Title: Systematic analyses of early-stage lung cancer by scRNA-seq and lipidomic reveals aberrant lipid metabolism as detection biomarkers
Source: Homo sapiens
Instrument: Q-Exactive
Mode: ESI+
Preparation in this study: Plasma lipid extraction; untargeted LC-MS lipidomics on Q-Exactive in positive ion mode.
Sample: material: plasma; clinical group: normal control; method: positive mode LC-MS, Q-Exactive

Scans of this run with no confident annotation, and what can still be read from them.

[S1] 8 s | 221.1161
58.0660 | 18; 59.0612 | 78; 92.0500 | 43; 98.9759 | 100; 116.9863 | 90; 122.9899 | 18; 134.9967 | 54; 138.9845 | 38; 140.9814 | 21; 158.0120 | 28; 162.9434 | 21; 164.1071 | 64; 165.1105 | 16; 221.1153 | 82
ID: Small ions: 59.0612 C2H7N2+, 58.0660 C3H8N+. No confident formula. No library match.

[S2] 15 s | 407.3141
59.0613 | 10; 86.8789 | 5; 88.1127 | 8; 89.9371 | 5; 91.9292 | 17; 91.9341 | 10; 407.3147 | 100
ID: Ion formula probably C23H44NaO4+. Another ion of the same compound would help confirm this.

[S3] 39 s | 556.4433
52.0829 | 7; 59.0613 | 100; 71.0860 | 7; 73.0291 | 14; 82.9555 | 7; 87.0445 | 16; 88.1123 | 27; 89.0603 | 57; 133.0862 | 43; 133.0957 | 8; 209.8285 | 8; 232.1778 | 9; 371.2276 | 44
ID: Fragment formulas: 371.2276 C16H35O9+, 133.0862 C6H13O3+, 89.0603 C4H9O2+, 87.0445 C4H7O2+, 73.0291 C3H5O2+, 71.0860 C5H11+. Ion formula probably C28H62NO9+. Estimated probability 0.75.

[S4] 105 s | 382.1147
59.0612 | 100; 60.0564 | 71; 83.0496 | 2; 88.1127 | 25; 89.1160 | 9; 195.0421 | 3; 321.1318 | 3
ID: Small ions: 88.1127 C5H14N+, 59.0612 C2H7N2+. Ranked ion formulas (unconfirmed): C18H16N5O5+, score 0.17. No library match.

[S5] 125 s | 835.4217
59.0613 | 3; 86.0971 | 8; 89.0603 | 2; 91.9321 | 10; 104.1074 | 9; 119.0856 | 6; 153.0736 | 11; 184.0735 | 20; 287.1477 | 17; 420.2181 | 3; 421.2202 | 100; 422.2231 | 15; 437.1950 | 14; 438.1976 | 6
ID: Small ions: 119.0856 C9H11+, 104.1074 C5H14NO+, 86.0971 C5H12N+. No confident formula. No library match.

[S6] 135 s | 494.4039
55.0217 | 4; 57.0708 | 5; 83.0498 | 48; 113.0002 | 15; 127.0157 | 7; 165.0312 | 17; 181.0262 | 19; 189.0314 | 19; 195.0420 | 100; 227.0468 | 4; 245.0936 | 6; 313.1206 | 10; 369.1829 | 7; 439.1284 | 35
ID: Ion formula probably C26H56NO7+. A better scan would help confirm this. Some main peaks are unassigned, so the spectrum may be mixed.

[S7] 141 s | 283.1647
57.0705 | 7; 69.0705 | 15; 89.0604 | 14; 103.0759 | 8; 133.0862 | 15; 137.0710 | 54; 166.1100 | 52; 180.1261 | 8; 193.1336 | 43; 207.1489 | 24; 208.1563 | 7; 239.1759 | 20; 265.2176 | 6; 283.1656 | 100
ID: Precursor loses CO2 to 239.1759. Ion formula probably C14H23N2O4+. The call may need more than this one scan. Estimated probability 0.53.

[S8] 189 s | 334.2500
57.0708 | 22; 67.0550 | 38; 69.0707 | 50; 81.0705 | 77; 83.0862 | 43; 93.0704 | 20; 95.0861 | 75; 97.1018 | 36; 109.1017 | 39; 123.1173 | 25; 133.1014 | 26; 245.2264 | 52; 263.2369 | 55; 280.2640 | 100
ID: Small ions: 109.1017 C8H13+, 95.0861 C7H11+, 83.0862 C6H11+, 81.0705 C6H9+, 69.0707 C5H9+. No confident formula. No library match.

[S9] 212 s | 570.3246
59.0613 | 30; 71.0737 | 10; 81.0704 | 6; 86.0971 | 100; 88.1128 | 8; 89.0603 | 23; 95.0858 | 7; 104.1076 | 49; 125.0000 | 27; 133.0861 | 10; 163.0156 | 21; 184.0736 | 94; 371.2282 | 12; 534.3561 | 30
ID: Small ions: 104.1076 C5H14NO+, 89.0603 C4H9O2+, 88.1128 C5H14N+, 86.0971 C5H12N+, 59.0613 C2H7N2+. No confident formula. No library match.

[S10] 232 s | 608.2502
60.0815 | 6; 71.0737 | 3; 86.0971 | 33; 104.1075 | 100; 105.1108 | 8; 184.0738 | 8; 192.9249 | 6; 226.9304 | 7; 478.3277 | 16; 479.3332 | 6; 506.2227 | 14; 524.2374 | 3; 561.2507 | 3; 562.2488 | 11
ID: Precursor loses CH2O2 to 562.2488. Small ions: 104.1075 C5H14NO+, 86.0971 C5H12N+, 60.0815 C3H10N+. No confident formula. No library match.

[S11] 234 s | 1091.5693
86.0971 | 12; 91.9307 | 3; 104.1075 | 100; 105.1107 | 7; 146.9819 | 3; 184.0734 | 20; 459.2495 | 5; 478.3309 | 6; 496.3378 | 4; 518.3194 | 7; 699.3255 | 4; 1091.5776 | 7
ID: Small ions: 104.1075 C5H14NO+, 86.0971 C5H12N+. No confident formula. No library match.

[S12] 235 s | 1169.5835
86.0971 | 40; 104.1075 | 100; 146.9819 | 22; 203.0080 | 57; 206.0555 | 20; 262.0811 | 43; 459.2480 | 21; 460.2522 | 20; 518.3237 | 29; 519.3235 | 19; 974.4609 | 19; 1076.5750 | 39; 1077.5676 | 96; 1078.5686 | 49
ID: Small ions: 104.1075 C5H14NO+, 86.0971 C5H12N+. No confident formula. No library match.

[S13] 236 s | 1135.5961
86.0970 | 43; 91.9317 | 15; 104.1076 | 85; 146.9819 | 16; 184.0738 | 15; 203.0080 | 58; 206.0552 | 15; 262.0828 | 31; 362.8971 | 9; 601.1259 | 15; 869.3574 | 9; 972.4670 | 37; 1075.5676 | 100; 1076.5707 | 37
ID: Small ions: 104.1076 C5H14NO+, 86.0970 C5H12N+. No confident formula. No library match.

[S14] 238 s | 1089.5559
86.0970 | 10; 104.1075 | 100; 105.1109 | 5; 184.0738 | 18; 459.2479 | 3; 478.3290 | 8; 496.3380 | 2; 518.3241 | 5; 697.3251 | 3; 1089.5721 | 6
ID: Small ions: 104.1075 C5H14NO+, 86.0970 C5H12N+. No confident formula. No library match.

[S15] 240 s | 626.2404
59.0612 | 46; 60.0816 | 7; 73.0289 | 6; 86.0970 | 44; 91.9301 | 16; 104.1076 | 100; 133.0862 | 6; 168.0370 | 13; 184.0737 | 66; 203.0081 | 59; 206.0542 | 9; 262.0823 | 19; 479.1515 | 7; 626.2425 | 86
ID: Small ions: 104.1076 C5H14NO+, 86.0970 C5H12N+, 73.0289 C3H5O2+, 60.0816 C3H10N+, 59.0612 C2H7N2+. No confident formula. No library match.
